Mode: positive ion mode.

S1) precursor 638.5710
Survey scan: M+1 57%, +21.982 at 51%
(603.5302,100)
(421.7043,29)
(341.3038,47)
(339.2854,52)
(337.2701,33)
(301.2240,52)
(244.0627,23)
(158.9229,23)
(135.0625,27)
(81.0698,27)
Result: Composition C39H76NO5+; not identified further. This scan alone may not settle the call. Elutes at 23.8 min. Energy setting: 25.

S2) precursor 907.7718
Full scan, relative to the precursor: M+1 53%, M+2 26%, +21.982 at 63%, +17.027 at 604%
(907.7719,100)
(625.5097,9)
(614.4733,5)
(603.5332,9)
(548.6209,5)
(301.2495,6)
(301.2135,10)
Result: Tentative composition C57H104NaO6+. Likely class: Glycerolipids. Confidence 0.71. Elutes at 23.9 min. Energy setting: 25.
Peak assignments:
301.2135 C18H30NaO2+
301.2495 C19H34NaO+
907.7719 precursor

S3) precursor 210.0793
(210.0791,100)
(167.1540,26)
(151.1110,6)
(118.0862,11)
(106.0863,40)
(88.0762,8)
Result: By mass alone: 118.0862 C5H12NO2+, 106.0863 C4H12NO2+, 88.0762 C4H10NO+. No confident formula. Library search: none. The spectrum may be mixed. Elutes at 24.0 min. Energy setting: 25.

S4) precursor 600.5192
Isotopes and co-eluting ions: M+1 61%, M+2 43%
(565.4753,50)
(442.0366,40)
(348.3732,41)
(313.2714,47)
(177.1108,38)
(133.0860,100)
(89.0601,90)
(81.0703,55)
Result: C35H70NO6+; most likely C35H66O6 as [M+NH4]+. No structure assigned. This scan alone may not settle the call. Confidence 0.93. Elutes at 24.0 min. Energy setting: 25.
Peak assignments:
81.0703 C6H9+

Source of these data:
MS platform: Thermo Q Exactive Plus Orbitrap
Study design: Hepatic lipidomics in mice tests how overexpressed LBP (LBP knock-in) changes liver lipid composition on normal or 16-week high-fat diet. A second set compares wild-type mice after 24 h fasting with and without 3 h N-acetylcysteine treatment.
Run details: method: positive mode, reversed phase C18; run type: pooled QC; material: Liver; chromatography: Reversed phase; ACQUITY UPLC CSH C18 (100 x 2.1mm,1.7um)
Study: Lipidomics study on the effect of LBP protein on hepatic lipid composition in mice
